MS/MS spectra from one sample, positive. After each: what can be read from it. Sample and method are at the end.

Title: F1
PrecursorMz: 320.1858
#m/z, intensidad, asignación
94.0649, 1, 
96.0810, 1, 
104.0261, 4, C7H4O+•
164.1433, 5, C11H18N+
202.1223, 4, C13H16NO+
213.1270, 1, 
217.0965, 2, 
230.1167, 1, 
230.1541, 21, C15H20NO+
238.1223, 7, C16H16NO+
239.0901, 1, 
240.1390, 3, C16H18NO+
249.0758, 1, 
256.1335, 4, C16H18NO2+
258.1487, 11, C16H20NO2+
261.0870, 2, 
267.0871, 1, 
274.1187, 2, 
276.1594, 1, 
278.1394, 1, C15H20NO4+
284.1282, 8, 
285.0962, 2, 
302.1120, 2, 
302.1394, 30, 
302.1720, 1, 
303.0980, 2, 
303.1342, 1, 
320.1859, 100, C18H26NO4+ (precursor)
Assignment: The ion is C18H26NO4+. A better scan would help confirm this. Confidence 0.97. RT = 137 s

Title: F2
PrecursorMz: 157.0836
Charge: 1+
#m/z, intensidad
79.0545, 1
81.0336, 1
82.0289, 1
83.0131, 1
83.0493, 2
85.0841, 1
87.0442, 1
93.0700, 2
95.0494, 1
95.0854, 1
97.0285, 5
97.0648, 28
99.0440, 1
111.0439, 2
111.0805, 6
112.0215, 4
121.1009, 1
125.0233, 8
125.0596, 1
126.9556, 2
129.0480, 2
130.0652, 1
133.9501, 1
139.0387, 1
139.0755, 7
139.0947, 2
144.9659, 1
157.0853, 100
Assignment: By mass alone: 111.0439 C6H7O2+, 97.0285 C5H5O2+, 83.0493 C5H7O+. Tentative formulas, best first: C6H14NaO3+, score 0.08. RT = 140 s

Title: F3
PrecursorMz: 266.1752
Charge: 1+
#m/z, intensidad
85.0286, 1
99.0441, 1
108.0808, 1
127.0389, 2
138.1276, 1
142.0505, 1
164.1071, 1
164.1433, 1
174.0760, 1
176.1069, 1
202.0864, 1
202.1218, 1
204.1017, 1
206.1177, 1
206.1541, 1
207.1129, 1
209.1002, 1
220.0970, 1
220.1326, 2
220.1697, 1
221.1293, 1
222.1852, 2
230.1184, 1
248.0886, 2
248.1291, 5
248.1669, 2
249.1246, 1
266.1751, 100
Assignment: Ion formula probably C15H24NO3+. RT = 142 s

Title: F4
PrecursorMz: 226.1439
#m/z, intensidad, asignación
75.0443, 33, C3H7O2+
93.0547, 9, C3H9O3+
97.0648, 4, C6H9O+
99.0804, 7, C6H11O+
105.0699, 5, C8H9+
113.0596, 3, 
115.0754, 11, C6H11O2+
117.0910, 100, C6H13O2+
133.0648, 9, C9H9O+
133.0858, 28, 
151.0753, 20, C9H11O2+
163.0752, 7, C10H11O2+
173.1171, 9, C9H17O3+
191.1277, 7, 
208.1331, 44, C12H18NO2+
209.1383, 74, 
Assignment: Ion C12H20NO3+, likely [M+H]+ of C12H19NO3; structure open. Confidence 0.74. RT = 147 s

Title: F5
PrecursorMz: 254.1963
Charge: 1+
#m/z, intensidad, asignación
75.0443, 16, C3H7O2+
87.0442, 2, 
93.0546, 6, C3H9O3+
97.0648, 3, 
99.0804, 4, 
115.0754, 8, C6H11O2+
117.0910, 60, C6H13O2+
133.0859, 19, C6H13O3+
173.1172, 7, C9H17O3+
190.0859, 2, 
191.1280, 6, C9H19O4+
194.1543, 2, 
208.0966, 2, 
209.1384, 100, C9H21O5+
236.0912, 5, 
236.1269, 3, 
236.1646, 5, 
Assignment: Ion C11H28NO5+, likely [M+NH4]+ of C11H24O5; structure open. Confidence 0.84. RT = 148 s

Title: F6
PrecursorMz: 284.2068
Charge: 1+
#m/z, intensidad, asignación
89.0597, 65, C4H9O2+
133.0858, 58, C6H13O3+
151.0964, 6, C6H15O4+
177.1121, 10, 
195.1226, 5, C8H19O5+
239.1489, 100, C10H23O6+
Assignment: Tentatively 3,6,9,12,15-Pentaoxaheptadecan-1-ol, CCOCCOCCOCCOCCOCCO (C12H26O6, [M+NH4]+). Likely class: Organooxygen compounds. Confidence 0.55. RT = 149 s.
Possible structures for C12H26O6 [M+NH4]+ (probability): 0.55 3,6,9,12,15-Pentaoxaheptadecan-1-ol, CCOCCOCCOCCOCCOCCO; 0.45 something else

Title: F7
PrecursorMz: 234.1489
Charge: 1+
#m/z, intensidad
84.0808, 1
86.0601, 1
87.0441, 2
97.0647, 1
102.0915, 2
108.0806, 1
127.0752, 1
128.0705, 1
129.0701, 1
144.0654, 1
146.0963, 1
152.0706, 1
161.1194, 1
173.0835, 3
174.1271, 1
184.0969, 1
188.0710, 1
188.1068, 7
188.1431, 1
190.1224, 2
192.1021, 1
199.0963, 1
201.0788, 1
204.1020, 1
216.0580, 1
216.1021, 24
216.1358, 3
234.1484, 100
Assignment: Ion formula probably C14H20NO2+. RT = 151 s

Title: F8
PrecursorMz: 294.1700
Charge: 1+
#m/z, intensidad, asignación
83.0494, 1, C5H7O+
84.0809, 1, C5H10N+
96.0808, 1, C6H10N+
120.0807, 1, C8H10N+
138.0912, 1, C8H12NO+
166.0863, 1, C9H12NO2+
190.0851, 1, 
202.1230, 1, C13H16NO+
206.1175, 1, C12H16NO2+
216.1026, 1, C13H14NO2+
227.0914, 1, 
230.1184, 1, C14H16NO2+
230.1547, 2, C15H20NO+
232.1335, 1, C14H18NO2+
234.1488, 1, C14H20NO2+
248.0889, 2, 
248.1301, 1, 
248.1645, 2, C15H22NO2+
249.1243, 1, 
258.1117, 1, 
258.1495, 1, C16H20NO2+
266.0988, 1, 
276.0875, 2, 
276.1249, 4, 
276.1601, 4, C16H22NO3+
276.1950, 1, 
277.1186, 2, 
294.1702, 100, C16H24NO4+ (precursor)
Assignment: The ion is C16H24NO4+. Confidence 1.00. RT = 152 s

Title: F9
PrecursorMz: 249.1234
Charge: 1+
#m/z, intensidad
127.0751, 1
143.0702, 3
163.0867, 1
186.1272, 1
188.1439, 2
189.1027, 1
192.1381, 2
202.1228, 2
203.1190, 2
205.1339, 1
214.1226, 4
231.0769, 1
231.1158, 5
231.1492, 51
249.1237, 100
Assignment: The ion is C13H17N2O3+. RT = 154 s

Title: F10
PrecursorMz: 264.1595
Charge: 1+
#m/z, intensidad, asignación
99.0804, 1, C6H11O+
103.0389, 3, C4H7O3+
109.0649, 3, C7H9O+
120.0805, 2, C8H10N+
123.0801, 2, C8H11O+
127.0753, 4, C7H11O2+
145.0861, 3, C7H13O3+
169.0858, 9, C9H13O3+
176.1071, 1, C11H14NO+
183.1019, 3, C10H15O3+
190.1229, 3, C12H16NO+
200.1070, 1, C13H14NO+
202.1223, 1, C13H16NO+
204.1021, 1, C12H14NO2+
204.1385, 2, C13H18NO+
211.0957, 2, 
218.1173, 3, C13H16NO2+
218.1541, 1, C14H20NO+
219.1133, 1, 
219.1491, 1, 
220.1332, 1, C13H18NO2+
228.1019, 1, 
229.1066, 1, 
246.0763, 1, 
246.1116, 7, 
246.1512, 4, 
247.1119, 1, 
264.1595, 100, C15H22NO3+ (precursor)
Assignment: Ion C15H22NO3+, likely [M+H]+ of C15H21NO3; structure open. Confidence 0.77. RT = 155 s

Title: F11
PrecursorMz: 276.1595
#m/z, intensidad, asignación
112.0758, 1, C6H10NO+
146.0118, 2, 
149.0959, 1, C10H13O+
166.0861, 1, C9H12NO2+
167.0700, 1, C9H11O3+
177.0909, 1, C11H13O2+
181.0855, 1, C10H13O3+
184.0966, 1, C9H14NO3+
187.0965, 1, 
195.0653, 1, 
195.1014, 1, C11H15O3+
199.0959, 1, 
213.0756, 1, 
216.1021, 1, C13H14NO2+
216.1384, 1, C14H18NO+
223.0961, 1, 
230.1172, 2, C14H16NO2+
230.1544, 1, C15H20NO+
230.9472, 1, 
232.1324, 1, C14H18NO2+
240.1379, 1, C16H18NO+
241.0698, 1, 
241.1081, 2, 
258.0777, 1, 
258.1129, 1, 
258.1500, 4, 
259.1129, 1, 
276.1596, 100, C16H22NO3+ (precursor)
Assignment: The ion is C16H22NO3+. Confidence 0.99. RT = 155 s

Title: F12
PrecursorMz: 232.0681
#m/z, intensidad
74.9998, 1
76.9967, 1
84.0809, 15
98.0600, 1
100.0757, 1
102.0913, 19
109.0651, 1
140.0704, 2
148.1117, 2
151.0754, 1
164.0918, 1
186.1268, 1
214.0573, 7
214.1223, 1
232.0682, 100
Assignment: Losses from the precursor: H2O to 214.0573. By mass alone: 140.0704 C7H10NO2+, 84.0809 C5H10N+. Possible markers: 84.0809 (lysine or pipecolate immonium). RT = 155 s

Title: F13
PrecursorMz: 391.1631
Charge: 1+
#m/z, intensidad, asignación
81.0700, 8, C6H9+
83.0493, 100, C5H7O+
85.0649, 5, C5H9O+
87.0442, 29, C4H7O2+
99.0441, 16, C5H7O2+
101.0597, 42, C5H9O2+
109.0646, 5, C7H9O+
111.0806, 4, C7H11O+
120.9952, 8, C3H5O3S+
125.0596, 5, C7H9O2+
127.0752, 15, C7H11O2+
129.0910, 12, C7H13O2+
133.0758, 5, 
139.0059, 24, C3H7O4S+
141.0910, 10, C8H13O2+
149.0233, 40, C8H5O3+
151.0060, 9, C4H7O4S+
157.0166, 6, C3H9O5S+
159.1016, 15, C8H15O3+
167.0340, 4, 
169.0163, 6, C4H9O5S+
177.1120, 5, C8H17O4+
197.0478, 4, C6H13O5S+
207.0323, 10, C7H11O5S+
224.0669, 5, 
242.0778, 4, 
265.0743, 7, 
373.1399, 8, 
Assignment: Ion formula probably C14H31O10S+. Confidence 0.59. RT = 157 s

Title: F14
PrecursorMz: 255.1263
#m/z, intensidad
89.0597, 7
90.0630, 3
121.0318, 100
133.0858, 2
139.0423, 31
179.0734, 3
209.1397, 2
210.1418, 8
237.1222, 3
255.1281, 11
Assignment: By mass alone: 89.0597 C4H9O2+. Tentative formulas, best first: C10H23O5S+, score 0.46. RT = 157 s

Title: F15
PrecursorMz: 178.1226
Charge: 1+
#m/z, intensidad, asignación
79.0542, 1, 
91.0542, 5, C7H7+
105.0333, 2, 
105.0699, 10, C8H9+
119.0491, 21, C8H7O+
133.0647, 49, C9H9O+
134.0963, 1, 
135.0798, 2, 
137.0598, 4, 
150.0913, 7, C9H12NO+
151.0752, 6, 
155.0466, 1, 
160.0753, 3, 
160.1120, 12, C11H14N+
178.1223, 100, C11H16NO+ (precursor)
Assignment: Ion C11H16NO+, likely [M+H]+ of C11H15NO; structure open. Confidence 0.77. RT = 158 s

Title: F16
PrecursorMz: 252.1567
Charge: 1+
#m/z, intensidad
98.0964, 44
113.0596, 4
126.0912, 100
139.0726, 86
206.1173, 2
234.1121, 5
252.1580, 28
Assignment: By mass alone: 126.0912 C7H12NO+, 98.0964 C6H12N+. Tentative formulas, best first: C12H23NNaO3+, score 0.11. RT = 158 s

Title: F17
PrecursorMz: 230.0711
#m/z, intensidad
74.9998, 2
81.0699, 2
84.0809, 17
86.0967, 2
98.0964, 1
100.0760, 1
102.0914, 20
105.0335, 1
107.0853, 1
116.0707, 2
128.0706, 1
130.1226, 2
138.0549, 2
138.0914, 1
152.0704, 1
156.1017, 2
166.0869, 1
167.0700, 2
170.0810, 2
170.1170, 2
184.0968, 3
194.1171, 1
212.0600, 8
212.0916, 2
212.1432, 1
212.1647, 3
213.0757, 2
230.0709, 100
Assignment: Losses from the precursor: H2O to 212.0600. By mass alone: 170.0810 C8H12NO3+, 156.1017 C8H14NO2+, 152.0704 C8H10NO2+, 138.0914 C8H12NO+, 116.0707 C5H10NO2+, 102.0914 C5H12NO+, 86.0967 C5H12N+, 84.0809 C5H10N+, 81.0699 C6H9+. Possible markers: 84.0809 (lysine or pipecolate immonium). RT = 159 s

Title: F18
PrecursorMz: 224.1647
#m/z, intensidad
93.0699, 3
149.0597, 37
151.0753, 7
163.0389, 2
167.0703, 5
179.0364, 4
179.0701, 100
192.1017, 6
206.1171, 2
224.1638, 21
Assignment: The ion is C13H22NO2+. A better scan would help confirm this. Much of the strong signal is not assigned to this ion. RT = 160 s

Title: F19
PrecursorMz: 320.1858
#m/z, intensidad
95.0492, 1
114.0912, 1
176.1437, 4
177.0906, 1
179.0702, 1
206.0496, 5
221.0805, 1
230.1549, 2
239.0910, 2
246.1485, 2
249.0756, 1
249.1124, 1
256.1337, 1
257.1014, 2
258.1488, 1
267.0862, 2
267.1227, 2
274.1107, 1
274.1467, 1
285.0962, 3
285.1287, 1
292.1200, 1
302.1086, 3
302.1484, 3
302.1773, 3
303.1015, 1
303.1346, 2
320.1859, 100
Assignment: Ion formula probably C18H26NO4+. RT = 164 s

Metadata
Source given for the study: environmental samples
Mass spectrometer: Q Exactive
Preparation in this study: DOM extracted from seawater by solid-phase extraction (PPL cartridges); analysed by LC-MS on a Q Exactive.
Method: Q Exactive LC-MS
Material: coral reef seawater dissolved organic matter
Extract: solid-phase extraction (PPL)
Setting: coral reef
Dataset: DOM - Curacao Coral Reef
